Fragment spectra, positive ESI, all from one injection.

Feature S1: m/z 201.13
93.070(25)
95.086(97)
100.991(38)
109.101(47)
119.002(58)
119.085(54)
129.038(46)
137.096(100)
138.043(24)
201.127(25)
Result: Small ions: 109.101 C8H13+, 95.086 C7H11+. Formula: undetermined. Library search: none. RT 32.9 min.

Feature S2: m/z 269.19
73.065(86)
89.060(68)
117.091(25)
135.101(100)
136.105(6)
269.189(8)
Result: Possibly a dimer of the ion at 135.101. Small ions: 135.101 C6H15O3+. Formula: undetermined. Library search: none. RT 32.9 min.

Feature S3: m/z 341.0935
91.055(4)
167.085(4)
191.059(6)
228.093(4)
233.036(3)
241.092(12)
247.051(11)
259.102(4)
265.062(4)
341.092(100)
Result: Small ions: 91.055 C7H7+. Formula: undetermined. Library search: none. RT 32.9 min.

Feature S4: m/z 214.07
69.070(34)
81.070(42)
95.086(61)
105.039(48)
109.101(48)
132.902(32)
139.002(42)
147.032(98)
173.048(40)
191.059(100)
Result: Formula: undetermined. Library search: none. RT 32.9 min.

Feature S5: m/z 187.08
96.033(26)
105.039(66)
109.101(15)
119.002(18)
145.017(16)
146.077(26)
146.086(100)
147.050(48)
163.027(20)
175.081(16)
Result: Small ions: 109.101 C8H13+. Formula: undetermined. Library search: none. RT 32.8 min.

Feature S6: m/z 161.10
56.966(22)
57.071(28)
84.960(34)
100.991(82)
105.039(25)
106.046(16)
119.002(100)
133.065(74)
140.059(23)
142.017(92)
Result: Formula: undetermined. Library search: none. RT 32.7 min.

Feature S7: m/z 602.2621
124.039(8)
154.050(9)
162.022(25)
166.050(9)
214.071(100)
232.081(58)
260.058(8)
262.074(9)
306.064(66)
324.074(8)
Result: Small ions: 154.050 C7H8NO3+, 124.039 C6H6NO2+. Formula: undetermined. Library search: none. RT 32.8 min.

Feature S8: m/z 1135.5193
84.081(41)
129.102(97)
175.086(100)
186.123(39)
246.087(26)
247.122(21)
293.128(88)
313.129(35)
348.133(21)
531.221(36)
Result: Small ions: 129.102 C6H13N2O+. Formula: undetermined. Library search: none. RT 32.8 min.

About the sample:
Species: Aspergillus wentii
Instrument: Q Exactive
Data set: FAC-MS A terreus
